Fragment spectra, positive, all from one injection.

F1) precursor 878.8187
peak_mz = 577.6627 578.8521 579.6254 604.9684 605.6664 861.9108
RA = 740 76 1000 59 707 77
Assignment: Ion formula C55H108NO6+; adduct and structure open. This scan alone may not settle the call. Eluted at 1740 s.

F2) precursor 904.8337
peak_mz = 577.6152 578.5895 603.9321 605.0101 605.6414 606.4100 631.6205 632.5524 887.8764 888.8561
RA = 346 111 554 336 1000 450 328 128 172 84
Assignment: Ion formula probably C57H110NO6+. Eluted at 1719 s.

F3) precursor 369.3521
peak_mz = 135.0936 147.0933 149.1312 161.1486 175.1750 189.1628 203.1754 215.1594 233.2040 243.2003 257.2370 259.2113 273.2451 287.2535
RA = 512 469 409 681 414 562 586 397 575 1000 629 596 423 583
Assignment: Ion formula probably C27H45+. This scan alone may not settle the call. Some main peaks are unassigned, so the spectrum may be mixed. Eluted at 1747 s.

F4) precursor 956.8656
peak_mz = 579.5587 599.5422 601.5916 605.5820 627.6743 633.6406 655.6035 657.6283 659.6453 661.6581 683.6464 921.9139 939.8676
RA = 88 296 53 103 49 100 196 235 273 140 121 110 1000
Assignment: Ion formula probably C61H114NO6+. Class: Glycerolipids. (p = 0.89). Eluted at 1739 s.
Annotated peaks: m/z 599.5422 C40H71O3+; m/z 601.5916 C41H77O2+; m/z 655.6035 C44H79O3+; m/z 939.8676 C61H113NO5+•

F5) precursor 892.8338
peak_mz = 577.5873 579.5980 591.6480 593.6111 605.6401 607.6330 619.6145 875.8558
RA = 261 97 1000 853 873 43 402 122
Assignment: Ion formula probably C56H110NO6+. This scan alone may not settle the call. (p = 0.76). Eluted at 1747 s.
Annotated peaks: m/z 591.6480 C41H83O+

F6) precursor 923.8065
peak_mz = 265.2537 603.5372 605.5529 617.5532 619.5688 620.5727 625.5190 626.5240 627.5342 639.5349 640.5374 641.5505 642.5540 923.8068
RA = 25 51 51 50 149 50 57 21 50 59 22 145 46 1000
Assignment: Ion formula probably C58H108NaO6+. Eluted at 1744 s.
Annotated peaks: m/z 265.2537 C18H33O+; m/z 603.5372 C39H71O4+; m/z 605.5529 C39H73O4+; m/z 617.5532 C40H73O4+; m/z 619.5688 C40H75O4+; m/z 625.5190 C39H70NaO4+; m/z 639.5349 C40H72NaO4+; m/z 923.8068 C58H108NaO6+ precursor

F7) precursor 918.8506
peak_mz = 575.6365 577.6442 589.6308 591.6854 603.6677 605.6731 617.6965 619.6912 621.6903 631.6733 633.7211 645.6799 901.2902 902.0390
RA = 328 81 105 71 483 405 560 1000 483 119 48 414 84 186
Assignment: Ion formula probably C58H112NO6+. Class: Glycerolipids. (p = 0.80). Eluted at 1751 s.
Annotated peaks: m/z 589.6308 C41H81O+; m/z 617.6965 C44H89+; m/z 621.6903 C43H89O+; m/z 631.6733 C44H87O+

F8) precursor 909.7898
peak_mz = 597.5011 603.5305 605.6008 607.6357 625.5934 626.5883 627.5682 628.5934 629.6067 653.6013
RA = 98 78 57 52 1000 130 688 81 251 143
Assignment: Ion C57H106NaO6+, likely [M+Na]+ of C57H106O6; structure open. Class: Glycerolipids. This scan alone may not settle the call. (p = 0.92). Eluted at 1738 s.
Annotated peaks: m/z 603.5305 C37H72NaO4+; m/z 627.5682 C40H76NaO3+; m/z 629.6067 C39H81O5+

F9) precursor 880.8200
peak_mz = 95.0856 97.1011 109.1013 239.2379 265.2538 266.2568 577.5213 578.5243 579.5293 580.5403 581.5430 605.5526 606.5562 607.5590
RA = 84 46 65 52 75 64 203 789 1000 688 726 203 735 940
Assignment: Ion formula probably C55H108NO6+. What was isolated is the M+2 isotope of that ion. Eluted at 1722 s.

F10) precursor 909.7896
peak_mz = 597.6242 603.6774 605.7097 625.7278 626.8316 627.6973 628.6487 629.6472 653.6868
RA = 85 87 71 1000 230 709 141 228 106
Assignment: Ion formula C57H106NaO6+; adduct and structure open. This scan alone may not settle the call. Eluted at 1734 s.

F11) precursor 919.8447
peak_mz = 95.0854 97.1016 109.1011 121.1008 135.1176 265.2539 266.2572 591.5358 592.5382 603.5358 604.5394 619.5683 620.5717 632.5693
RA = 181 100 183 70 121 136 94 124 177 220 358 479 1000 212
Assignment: Ion formula probably C57H111N2O6+. Another ion of the same compound would help confirm this. (p = 0.68). Eluted at 1734 s.
Annotated peaks: m/z 95.0854 C7H11+; m/z 97.1016 C7H13+; m/z 109.1011 C8H13+; m/z 121.1008 C9H13+; m/z 135.1176 C10H15+; m/z 265.2539 C18H33O+; m/z 591.5358 C38H71O4+; m/z 603.5358 C39H71O4+; m/z 619.5683 C40H75O4+

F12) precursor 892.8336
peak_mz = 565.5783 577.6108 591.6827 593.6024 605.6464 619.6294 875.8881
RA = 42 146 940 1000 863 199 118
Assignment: Ion formula probably C56H110NO6+. Class: Glycerolipids. (p = 0.81). Eluted at 1736 s.
Annotated peaks: m/z 591.6827 C42H87+

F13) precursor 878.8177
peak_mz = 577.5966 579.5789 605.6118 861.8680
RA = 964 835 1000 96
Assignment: Ion formula probably C55H108NO6+. Eluted at 1731 s.

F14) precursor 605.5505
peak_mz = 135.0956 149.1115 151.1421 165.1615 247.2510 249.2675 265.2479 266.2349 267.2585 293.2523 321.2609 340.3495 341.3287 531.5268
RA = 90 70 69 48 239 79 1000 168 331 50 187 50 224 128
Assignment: Ion formula probably C39H73O4+. Eluted at 1723 s.

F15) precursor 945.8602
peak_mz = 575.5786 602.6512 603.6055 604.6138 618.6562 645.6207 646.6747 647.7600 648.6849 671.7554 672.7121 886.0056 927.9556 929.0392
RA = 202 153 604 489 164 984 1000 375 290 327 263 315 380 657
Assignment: Ion formula probably C59H113N2O6+. Another ion of the same compound would help confirm this. Eluted at 1733 s.

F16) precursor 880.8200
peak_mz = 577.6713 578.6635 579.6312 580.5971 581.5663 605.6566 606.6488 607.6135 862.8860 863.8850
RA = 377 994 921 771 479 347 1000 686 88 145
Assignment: Ion formula probably C55H108NO6+. What was isolated is the M+2 isotope of that ion. Eluted at 1723 s.

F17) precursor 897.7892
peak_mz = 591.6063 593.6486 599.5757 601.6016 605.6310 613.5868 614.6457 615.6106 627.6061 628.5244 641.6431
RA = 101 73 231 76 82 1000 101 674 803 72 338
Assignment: Ion formula probably C56H106NaO6+. This scan alone may not settle the call. (p = 0.81). Eluted at 1744 s.
Annotated peaks: m/z 591.6063 C40H79O2+; m/z 615.6106 C42H79O2+; m/z 641.6431 C41H85O4+

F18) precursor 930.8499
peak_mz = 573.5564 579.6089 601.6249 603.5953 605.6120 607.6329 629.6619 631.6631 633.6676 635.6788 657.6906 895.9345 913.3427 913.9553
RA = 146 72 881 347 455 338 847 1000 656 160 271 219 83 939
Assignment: Ion formula C59H112NO6+; adduct and structure open. Eluted at 1738 s.

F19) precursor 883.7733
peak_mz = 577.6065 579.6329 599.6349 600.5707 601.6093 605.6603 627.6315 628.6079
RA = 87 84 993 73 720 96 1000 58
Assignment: Ion formula C55H104NaO6+; adduct and structure open. This scan alone may not settle the call. Eluted at 1733 s.

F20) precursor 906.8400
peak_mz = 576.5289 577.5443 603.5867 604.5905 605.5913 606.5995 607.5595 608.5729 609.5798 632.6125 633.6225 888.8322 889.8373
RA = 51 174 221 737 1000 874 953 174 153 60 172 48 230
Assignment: Ion formula C57H110NO6+; adduct and structure open. What was isolated is the M+2 isotope of that ion. Eluted at 1731 s.

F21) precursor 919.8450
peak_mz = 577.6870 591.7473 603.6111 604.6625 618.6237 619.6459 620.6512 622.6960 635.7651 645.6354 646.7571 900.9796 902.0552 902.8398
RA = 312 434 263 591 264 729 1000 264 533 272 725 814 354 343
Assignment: Ion formula probably C57H111N2O6+. Another ion of the same compound would help confirm this. Eluted at 1725 s.

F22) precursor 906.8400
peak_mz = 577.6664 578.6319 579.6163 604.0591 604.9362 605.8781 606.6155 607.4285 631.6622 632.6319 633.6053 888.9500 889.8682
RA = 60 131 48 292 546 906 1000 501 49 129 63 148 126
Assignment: Ion formula probably C57H110NO6+. What was isolated is the M+2 isotope of that ion. Eluted at 1721 s.

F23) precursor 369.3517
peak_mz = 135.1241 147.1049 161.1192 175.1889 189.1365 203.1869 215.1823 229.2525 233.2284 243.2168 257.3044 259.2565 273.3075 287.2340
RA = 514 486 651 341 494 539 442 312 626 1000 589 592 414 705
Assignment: Ion formula C27H45+; adduct and structure open. This scan alone may not settle the call. Some main peaks are unassigned, so the spectrum may be mixed. Eluted at 1721 s.

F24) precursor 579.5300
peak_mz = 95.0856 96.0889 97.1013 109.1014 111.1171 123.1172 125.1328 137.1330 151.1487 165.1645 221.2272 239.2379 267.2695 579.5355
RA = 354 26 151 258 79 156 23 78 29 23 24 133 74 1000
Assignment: Low-mass fragments fit 165.1645 C12H21+, 151.1487 C11H19+, 137.1330 C10H17+, 125.1328 C9H17+, 123.1172 C9H15+, 111.1171 C8H15+, 109.1014 C8H13+, 97.1013 C7H13+, 95.0856 C7H11+. No confident formula. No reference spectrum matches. Eluted at 1725 s.

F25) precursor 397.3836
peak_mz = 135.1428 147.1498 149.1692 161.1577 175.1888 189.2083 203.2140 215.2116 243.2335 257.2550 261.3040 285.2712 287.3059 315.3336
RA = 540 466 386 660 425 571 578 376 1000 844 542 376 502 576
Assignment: Ion formula probably C29H49+. This scan alone may not settle the call. Some main peaks are unassigned, so the spectrum may be mixed. Eluted at 1741 s.

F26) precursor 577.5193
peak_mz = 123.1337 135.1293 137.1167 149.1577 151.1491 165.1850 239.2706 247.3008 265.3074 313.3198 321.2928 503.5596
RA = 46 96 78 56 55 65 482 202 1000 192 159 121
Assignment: Ion formula C37H69O4+; adduct and structure open. This scan alone may not settle the call. Eluted at 1725 s.

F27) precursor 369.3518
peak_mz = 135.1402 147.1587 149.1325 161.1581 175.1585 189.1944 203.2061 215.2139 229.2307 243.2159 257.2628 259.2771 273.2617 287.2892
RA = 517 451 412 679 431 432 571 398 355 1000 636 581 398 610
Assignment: Ion formula C27H45+; adduct and structure open. This scan alone may not settle the call. Some main peaks are unassigned, so the spectrum may be mixed. Eluted at 1735 s.

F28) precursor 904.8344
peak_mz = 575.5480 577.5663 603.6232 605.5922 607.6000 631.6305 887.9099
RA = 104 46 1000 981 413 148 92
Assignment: Ion formula C57H110NO6+; adduct and structure open. This scan alone may not settle the call. Eluted at 1738 s.

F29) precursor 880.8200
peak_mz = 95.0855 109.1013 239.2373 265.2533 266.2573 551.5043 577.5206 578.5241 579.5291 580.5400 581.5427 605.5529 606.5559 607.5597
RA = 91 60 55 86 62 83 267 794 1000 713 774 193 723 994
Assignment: Ion formula C55H108NO6+; adduct and structure open. What was isolated is the M+2 isotope of that ion. Eluted at 1732 s.

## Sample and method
Organism: Homo sapiens
Mass spectrometer: LTQ Velos ETD
Run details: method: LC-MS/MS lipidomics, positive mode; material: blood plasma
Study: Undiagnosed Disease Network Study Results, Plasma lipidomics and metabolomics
